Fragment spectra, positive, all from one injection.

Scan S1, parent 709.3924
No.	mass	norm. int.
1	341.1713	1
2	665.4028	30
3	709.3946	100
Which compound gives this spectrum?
Candidate ion formulas, none certain: C41H57O10+ (score 0.10, explains 75%). tR 5.9 min.

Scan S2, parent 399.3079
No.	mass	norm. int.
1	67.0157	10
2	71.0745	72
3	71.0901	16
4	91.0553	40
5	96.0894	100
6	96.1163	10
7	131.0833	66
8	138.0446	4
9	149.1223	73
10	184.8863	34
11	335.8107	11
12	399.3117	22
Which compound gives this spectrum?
Best ion formula, uncertain: C21H44NaO5+. A better scan would help confirm this. Much of the strong signal is not assigned to this ion. tR 5.9 min.

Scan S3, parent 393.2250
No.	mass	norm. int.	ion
1	107.0846	3	C8H11+
2	125.0573	4	C5H10NaO2+
3	133.0626	5	C7H10NaO+
4	148.0883	4	C10H12O+•
5	155.0120	2
6	173.0902	1
7	174.1010	1
8	195.1238	9
9	215.1403	12	C13H20NaO+
10	216.1416	4
11	228.1482	28	C14H21NaO+•
12	229.1547	5	C14H22NaO+
13	231.1355	4	C13H20NaO2+
14	235.1291	3	C12H20NaO3+
15	245.1517	7
16	251.1260	4	C14H19O4+
17	251.1449	2
18	273.1443	17	C15H22NaO3+
19	273.1849	5	C18H25O2+
20	273.2569	3
21	274.1544	2
22	275.1620	10
23	276.2693	1
24	291.1518	2
25	316.2007	16
26	317.2041	4
27	319.1908	4	C19H27O4+
28	325.9834	3
29	329.2089	5	C19H30NaO3+
30	330.2153	9	C19H31NaO3+•
31	359.2175	10
32	360.0263	2
33	361.1977	1	C19H30NaO5+
34	375.2082	2
35	376.2231	9
36	393.2245	100	C20H34NaO6+ (precursor)
Identity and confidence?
Best ion formula, uncertain: C20H34NaO6+. A better scan would help confirm this. Estimated probability 0.74. tR 5.5 min.

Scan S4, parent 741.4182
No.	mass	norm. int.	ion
1	43.0167	19	C2H3O+
2	96.0146	10
3	140.0659	11
4	151.0371	33
5	157.0454	13	C5H10NaO4+
6	215.1844	12
7	221.1124	23
8	248.0301	42	C12H8O6+•
9	249.0341	100
10	283.0757	13	C20H11O2+
11	296.7802	12
12	305.0587	17
13	306.0721	15	C15H14O7+•
14	347.0625	29
15	364.0768	67
16	377.0804	35
17	395.2396	21
18	397.2502	31
19	406.1218	31
20	419.1280	21	C19H24NaO9+
21	433.1457	10
22	461.1829	35
23	462.2018	15
24	475.1908	20	C23H32NaO9+
25	476.1972	16	C23H33NaO9+•
26	487.0921	15
27	503.2256	27
28	517.2433	12	C28H37O9+
29	531.2480	12
30	545.2707	48
31	587.2851	11	C32H43O10+
32	604.2823	70
33	605.2871	33
34	606.4730	10
35	696.4626	11
36	741.4155	58	C40H62NaO11+ (precursor)
Which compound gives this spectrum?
Likely formula C40H62O11 ([M+Na]+, ion C40H62NaO11+). A better scan would help confirm this. Estimated probability 0.74. tR 5.4 min.

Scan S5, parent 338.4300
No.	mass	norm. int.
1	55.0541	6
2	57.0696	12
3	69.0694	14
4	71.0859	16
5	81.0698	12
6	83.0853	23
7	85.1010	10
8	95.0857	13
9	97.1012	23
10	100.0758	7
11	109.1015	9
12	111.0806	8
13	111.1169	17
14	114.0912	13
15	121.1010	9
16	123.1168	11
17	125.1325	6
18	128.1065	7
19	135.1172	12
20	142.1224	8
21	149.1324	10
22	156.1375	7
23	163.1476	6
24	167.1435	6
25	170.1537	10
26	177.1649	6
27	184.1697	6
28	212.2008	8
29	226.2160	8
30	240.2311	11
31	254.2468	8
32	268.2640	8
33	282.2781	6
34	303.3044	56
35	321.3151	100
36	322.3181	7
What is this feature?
Fragments with one fitting formula: 128.1065 C7H14NO+, 125.1325 C9H17+, 123.1168 C9H15+, 121.1010 C9H13+, 114.0912 C6H12NO+, 111.1169 C8H15+, 111.0806 C7H11O+, 109.1015 C8H13+, 100.0758 C5H10NO+, 97.1012 C7H13+, 95.0857 C7H11+, 85.1010 C6H13+, 83.0853 C6H11+, 81.0698 C6H9+, 71.0859 C5H11+, 69.0694 C5H9+, 57.0696 C4H9+, 55.0541 C4H7+. tR 6.0 min.

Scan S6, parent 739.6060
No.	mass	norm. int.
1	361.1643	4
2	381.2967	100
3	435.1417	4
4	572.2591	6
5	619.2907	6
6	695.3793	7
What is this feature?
Tentatively the lipid MG 18:0 (C21H42O4, [2M+Na]+). Another ion of the same compound would help confirm this. Estimated probability 0.56. tR 5.4 min.

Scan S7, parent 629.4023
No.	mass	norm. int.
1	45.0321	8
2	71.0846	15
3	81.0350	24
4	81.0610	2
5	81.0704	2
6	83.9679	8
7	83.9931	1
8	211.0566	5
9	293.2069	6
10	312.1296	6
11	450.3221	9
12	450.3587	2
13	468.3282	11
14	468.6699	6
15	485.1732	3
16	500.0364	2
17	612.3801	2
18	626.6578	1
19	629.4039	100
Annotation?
Fragments with one fitting formula: 81.0704 C6H9+, 71.0846 C5H11+. tR 5.8 min.

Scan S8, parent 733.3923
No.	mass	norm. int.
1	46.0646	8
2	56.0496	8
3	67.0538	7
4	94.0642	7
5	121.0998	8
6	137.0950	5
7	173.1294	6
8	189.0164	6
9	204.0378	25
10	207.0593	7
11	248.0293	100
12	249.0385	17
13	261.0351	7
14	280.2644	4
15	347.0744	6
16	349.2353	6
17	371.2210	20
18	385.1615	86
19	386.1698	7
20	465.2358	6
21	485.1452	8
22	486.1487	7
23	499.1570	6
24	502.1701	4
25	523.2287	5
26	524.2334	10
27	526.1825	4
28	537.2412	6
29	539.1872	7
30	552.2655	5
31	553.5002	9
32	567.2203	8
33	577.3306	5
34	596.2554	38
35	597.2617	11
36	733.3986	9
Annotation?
Fragments with one fitting formula: 121.0998 C9H13+, 94.0642 C6H8N+, 67.0538 C5H7+, 56.0496 C3H6N+, 46.0646 C2H8N+. tR 5.9 min.

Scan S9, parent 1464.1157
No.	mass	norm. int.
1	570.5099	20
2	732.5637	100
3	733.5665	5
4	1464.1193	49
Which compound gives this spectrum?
Best ion formula, uncertain: C80H155N2O20+. Another ion of the same compound would help confirm this. Much of the strong signal is not assigned to this ion. tR 5.7 min.

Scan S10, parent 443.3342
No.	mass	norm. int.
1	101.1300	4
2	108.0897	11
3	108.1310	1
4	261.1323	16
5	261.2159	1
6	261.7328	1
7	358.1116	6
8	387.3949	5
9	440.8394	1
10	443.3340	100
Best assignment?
Best ion formula, uncertain: C23H48NaO6+. A better scan would help confirm this. tR 5.9 min.

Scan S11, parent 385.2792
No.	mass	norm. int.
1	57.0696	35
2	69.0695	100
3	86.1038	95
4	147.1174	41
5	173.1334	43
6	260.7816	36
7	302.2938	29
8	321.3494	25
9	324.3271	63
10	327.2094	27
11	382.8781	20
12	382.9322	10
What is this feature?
Fragments with one fitting formula: 69.0695 C5H9+, 57.0696 C4H9+. tR 5.5 min.

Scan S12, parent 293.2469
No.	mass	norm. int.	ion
1	67.0541	8	C5H7+
2	69.0692	10	C5H9+
3	81.0698	64	C6H9+
4	95.0856	33	C7H11+
5	107.0844	4	C8H11+
6	109.1012	66	C8H13+
7	111.0831	7
8	111.1170	11	C8H15+
9	121.0997	8	C9H13+
10	123.1166	39	C9H15+
11	131.0867	6
12	133.1007	17	C10H13+
13	136.1211	5
14	137.1326	26	C10H17+
15	143.1052	7	C8H15O2+
16	151.1106	14	C10H15O+
17	151.1456	15
18	159.1148	6
19	163.1469	12	C12H19+
20	165.1255	6
21	165.1633	4	C12H21+
22	173.1312	9
23	175.1473	10	C13H19+
24	177.1259	6	C12H17O+
25	181.1214	6	C11H17O2+
26	187.1492	14
27	191.1440	8
28	195.1389	5
29	201.1603	4
30	209.1528	7	C13H21O2+
31	219.2096	6	C16H27+
32	233.2258	6	C17H29+
33	243.2120	11
34	251.2015	8
35	261.2201	35	C18H29O+
36	293.2475	100	C19H33O2+ (precursor)
Annotation?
Likely formula C19H32O2 ([M+H]+, ion C19H33O2+). Class: Fatty Acyls. Estimated probability 0.81. tR 5.5 min.

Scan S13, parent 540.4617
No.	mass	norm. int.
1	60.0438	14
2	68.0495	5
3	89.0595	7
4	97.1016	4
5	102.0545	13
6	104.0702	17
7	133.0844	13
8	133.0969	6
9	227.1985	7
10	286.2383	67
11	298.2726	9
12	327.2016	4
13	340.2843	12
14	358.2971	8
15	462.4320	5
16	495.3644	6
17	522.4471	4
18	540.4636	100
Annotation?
Fragments with one fitting formula: 104.0702 C4H10NO2+, 102.0545 C4H8NO2+, 97.1016 C7H13+, 89.0595 C4H9O2+, 68.0495 C4H6N+, 60.0438 C2H6NO+. tR 5.8 min.

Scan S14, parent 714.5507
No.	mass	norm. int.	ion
1	85.1010	5	C6H13+
2	254.2479	6	C16H32NO+
3	262.2528	41	C18H32N+
4	270.2414	4	C16H32NO2+
5	272.2583	10	C16H34NO2+
6	325.2370	8	C19H33O4+
7	337.2761	16	C24H35N+•
8	504.4768	21	C33H62NO2+
9	516.4785	81
10	517.4780	8	C31H65O5+
11	518.4932	16	C34H64NO2+
12	534.4868	88	C34H64NO3+
13	679.5124	18	C40H71O8+
14	696.5402	100	C40H74NO8+
15	697.5422	9
Annotation?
Tentatively the lipid HexCer 34:2;O3 (C40H75NO9, [M+H]+). Estimated probability 0.59. tR 6.1 min.

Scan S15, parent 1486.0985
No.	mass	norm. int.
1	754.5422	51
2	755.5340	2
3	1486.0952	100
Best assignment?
Composition C80H154N2NaO20+; not identified further. Another ion of the same compound would help confirm this. tR 5.8 min.

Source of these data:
Species: Thapsia garganica
Preparation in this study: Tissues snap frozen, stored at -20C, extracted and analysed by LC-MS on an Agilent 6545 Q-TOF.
Data set: Thapsia Chemical Defense
MassIVE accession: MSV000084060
